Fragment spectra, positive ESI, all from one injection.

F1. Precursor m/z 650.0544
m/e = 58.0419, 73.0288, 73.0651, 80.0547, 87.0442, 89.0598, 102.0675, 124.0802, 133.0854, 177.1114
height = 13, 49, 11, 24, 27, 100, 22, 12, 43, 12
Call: Low-mass fragments fit 133.0854 C6H13O3+, 89.0598 C4H9O2+, 87.0442 C4H7O2+, 73.0651 C4H9O+, 73.0288 C3H5O2+. Commonly read as 133.0854 (polyethylene glycol unit), 89.0598 (polyethylene glycol unit), though other structures fit. No formula scored well. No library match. Elutes at 13.7 min.

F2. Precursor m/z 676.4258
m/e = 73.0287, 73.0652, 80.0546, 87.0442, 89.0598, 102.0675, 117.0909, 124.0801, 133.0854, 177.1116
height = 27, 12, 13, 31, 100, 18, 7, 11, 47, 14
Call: Low-mass fragments fit 133.0854 C6H13O3+, 117.0909 C6H13O2+, 89.0598 C4H9O2+, 87.0442 C4H7O2+, 73.0652 C4H9O+, 73.0287 C3H5O2+. Commonly read as 133.0854 (polyethylene glycol unit), 89.0598 (polyethylene glycol unit), though other structures fit. No formula scored well. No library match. Elutes at 13.7 min.

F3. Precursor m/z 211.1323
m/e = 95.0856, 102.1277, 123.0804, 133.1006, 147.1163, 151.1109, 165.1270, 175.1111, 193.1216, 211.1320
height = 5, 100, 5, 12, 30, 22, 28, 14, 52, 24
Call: C12H19O3+; most likely C12H18O3 as [M+H]+. No structure assigned. Confidence 0.85. Elutes at 13.9 min.
Peaks: 95.0856: C7H11+ | 123.0804: C8H11O+ (C4H8O2 lost) | 133.1006: C10H13+ (C2H6O3 lost) | 147.1163: C11H15+ (CH2O2 + H2O lost) | 151.1109: C10H15O+ (C2H4O2 lost) | 165.1270: C11H17O+ (CH2O2 lost) | 175.1111: C12H15O+ (2 H2O lost) | 193.1216: C12H17O2+ (H2O lost) | 211.1320: C12H19O3+ (precursor)
Chance of each structure for C12H18O3 [M+H]+: Jasmonic acid, CCC=CCC1C(=O)CCC1CC(=O)O, p=0.17 | something else, p=0.83

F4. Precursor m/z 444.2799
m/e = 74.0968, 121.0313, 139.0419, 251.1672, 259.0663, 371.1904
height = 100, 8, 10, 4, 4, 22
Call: Low-mass fragments fit 74.0968 C4H12N+. Ranked ion formulas (unconfirmed): C19H42NO10+ (score 0.10, explains 79%). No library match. Elutes at 14.1 min.

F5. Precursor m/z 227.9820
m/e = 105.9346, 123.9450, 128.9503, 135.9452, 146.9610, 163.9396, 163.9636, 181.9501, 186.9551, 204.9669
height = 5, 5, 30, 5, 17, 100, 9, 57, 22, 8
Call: Likely inorganic or metal-containing ion. Confidence 0.80. Elutes at 14.1 min.

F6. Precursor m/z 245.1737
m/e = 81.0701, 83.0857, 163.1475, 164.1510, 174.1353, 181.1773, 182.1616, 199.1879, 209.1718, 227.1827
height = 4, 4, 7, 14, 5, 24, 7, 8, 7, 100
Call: Best ion formula, uncertain: C13H25O4+. Some main peaks are unassigned, so the spectrum may be mixed. Elutes at 14.2 min.

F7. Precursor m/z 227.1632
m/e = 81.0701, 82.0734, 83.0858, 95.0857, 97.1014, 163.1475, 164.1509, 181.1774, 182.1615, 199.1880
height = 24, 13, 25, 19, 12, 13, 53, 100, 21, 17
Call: C13H23O3+; most likely C13H22O3 as [M+H]+. No structure assigned. Elutes at 14.3 min.

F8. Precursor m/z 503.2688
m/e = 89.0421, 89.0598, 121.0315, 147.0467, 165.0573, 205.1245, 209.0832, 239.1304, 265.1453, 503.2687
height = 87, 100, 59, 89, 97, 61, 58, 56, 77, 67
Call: Low-mass fragments fit 89.0598 C4H9O2+. Commonly read as 89.0598 (polyethylene glycol unit), though other structures fit. No formula scored well. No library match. Elutes at 14.4 min.

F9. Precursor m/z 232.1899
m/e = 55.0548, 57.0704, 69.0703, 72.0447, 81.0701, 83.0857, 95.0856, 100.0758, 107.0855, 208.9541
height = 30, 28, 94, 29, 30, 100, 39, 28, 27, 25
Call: C12H26NO3+; most likely C12H25NO3 as [M+H]+. No structure assigned. Confidence 0.80. Elutes at 14.5 min.
Peaks: 55.0548: C4H7+ | 57.0704: C4H9+ | 69.0703: C5H9+ | 72.0447: C3H6NO+ | 81.0701: C6H9+ | 83.0857: C6H11+ | 95.0856: C7H11+ | 100.0758: C5H10NO+ | 107.0855: C8H11+

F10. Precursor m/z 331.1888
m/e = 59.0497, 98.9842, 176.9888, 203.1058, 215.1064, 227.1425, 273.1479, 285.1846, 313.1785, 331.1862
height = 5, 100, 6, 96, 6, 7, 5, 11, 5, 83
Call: Mass differences fit CH2O2 to 285.1846. Low-mass fragments fit 59.0497 C3H7O+. No formula scored well. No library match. Elutes at 15.2 min.

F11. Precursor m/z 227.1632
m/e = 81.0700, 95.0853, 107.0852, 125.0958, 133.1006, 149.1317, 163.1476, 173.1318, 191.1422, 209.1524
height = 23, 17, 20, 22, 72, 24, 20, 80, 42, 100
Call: C13H23O3+; most likely C13H22O3 as [M+H]+. No structure assigned. Confidence 0.87. Elutes at 15.6 min.
Peaks: 81.0700: C6H9+ | 95.0853: C7H11+ | 107.0852: C8H11+ | 125.0958: C8H13O+ | 133.1006: C10H13+ (C3H10O3 lost) | 149.1317: C11H17+ (C2H6O3 lost) | 163.1476: C12H19+ (CH2O2 + H2O lost) | 173.1318: C13H17+ (3 H2O lost) | 191.1422: C13H19O+ (2 H2O lost) | 209.1524: C13H21O2+ (H2O lost)
Chance of each structure for C13H22O3 [M+H]+: tridecane-2,7,12-trione, CC(=O)CCCCC(=O)CCCCC(C)=O, p=0.21 | something else, p=0.79

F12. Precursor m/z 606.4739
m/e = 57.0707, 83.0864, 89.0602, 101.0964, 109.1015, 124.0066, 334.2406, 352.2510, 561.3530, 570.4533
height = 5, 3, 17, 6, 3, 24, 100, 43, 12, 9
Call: C33H68NO6S+; most likely C33H67NO6S as [M+H]+. No structure assigned. Confidence 0.84. Elutes at 15.7 min.
Peaks: 57.0707: C4H9+ | 101.0964: C6H13O+ | 124.0066: C2H6NO3S+ | 334.2406: C17H36NO3S+ | 352.2510: C17H38NO4S+ | 570.4533: C33H64NO4S+ (2 H2O lost)
Chance of each structure for C33H67NO6S [M+H]+: CC(C)CCCCCCCCCCCC(O)C(=O)NC(CS(=O)(=O)O)C(O)CCCCCCCCCCCC(C)C (in silico), p=0.07 | CCCCCCCCCCCCCCC(O)C(=O)NC(CS(=O)(=O)O)C(O)CCCCCCCCCCCCCC, p=0.04 | something else, p=0.89

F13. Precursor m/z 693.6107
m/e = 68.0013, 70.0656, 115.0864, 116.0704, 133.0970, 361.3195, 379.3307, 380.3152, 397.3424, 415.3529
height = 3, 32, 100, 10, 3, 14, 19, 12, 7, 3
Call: C42H81N2O5+; most likely C42H80N2O5 as [M+H]+. No structure assigned. Confidence 0.98. Elutes at 16.1 min.
Peaks: 70.0656: C4H8N+ | 115.0864: C5H11N2O+ | 116.0704: C5H10NO2+ | 361.3195: C23H41N2O+ | 379.3307: C23H43N2O2+ | 380.3152: C23H42NO3+ | 397.3424: C23H45N2O3+
Chance of each structure for C42H80N2O5 [M+H]+: CCCCCCCCCCCCCCCC(CC(=O)NC(CCCN)C(=O)O)OC(=O)CCCCCCCCCC1CC1CCCCCC, p=0.24 | CCCCCCCCCC=CCCCCCCCC(=O)OC(CCCCCCCCC)CCCCCCCC(=O)NC(CCCN)C(=O)O, p=0.03 | CCCCCCCCC=CCCCCCCCCC(=O)OC(CCCCCCCCCCCCCCC)CC(=O)NC(CCCN)C(=O)O (in silico), p=0.03 | something else, p=0.70

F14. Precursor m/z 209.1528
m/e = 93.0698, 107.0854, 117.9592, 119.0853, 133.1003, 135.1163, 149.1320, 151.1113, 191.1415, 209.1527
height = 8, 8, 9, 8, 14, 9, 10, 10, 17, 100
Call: The ion is C13H21O2+. Confidence 1.00. Elutes at 16.1 min.
Peaks: 93.0698: C7H9+ | 107.0854: C8H11+ | 119.0853: C9H11+ (C4H10O2 lost) | 133.1003: C10H13+ (C3H8O2 lost) | 135.1163: C10H15+ (C3H6O2 lost) | 149.1320: C11H17+ (C2H4O2 lost) | 151.1113: C10H15O+ (C3H6O lost) | 209.1527: C13H21O2+ (precursor)

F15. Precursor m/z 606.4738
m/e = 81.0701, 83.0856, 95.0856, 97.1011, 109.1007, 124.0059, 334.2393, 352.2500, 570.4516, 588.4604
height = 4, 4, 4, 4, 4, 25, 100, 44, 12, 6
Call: C33H68NO6S+; most likely C33H67NO6S as [M+H]+. No structure assigned. Likely class: Fatty Acyls. Confidence 0.86. Elutes at 16.3 min.
Peaks: 81.0701: C6H9+ | 83.0856: C6H11+ | 95.0856: C7H11+ | 109.1007: C8H13+ | 124.0059: C2H6NO3S+ | 334.2393: C17H36NO3S+ | 352.2500: C17H38NO4S+
Chance of each structure for C33H67NO6S [M+H]+: CC(C)CCCCCCCCCCCC(O)C(=O)NC(CS(=O)(=O)O)C(O)CCCCCCCCCCCC(C)C (in silico), p=0.07 | CCCCCCCCCCCCCCC(O)C(=O)NC(CS(=O)(=O)O)C(O)CCCCCCCCCCCCCC, p=0.04 | something else, p=0.89

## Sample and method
Organism or sample type: Erythrobacter vulgaris
MS platform: Q Exactive Plus
Preparation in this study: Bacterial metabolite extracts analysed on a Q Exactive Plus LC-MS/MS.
Setting: Wadden Sea isolate
Material: bacterial metabolite extract
Title: microbeMASST submission MPI Bremen
Accession: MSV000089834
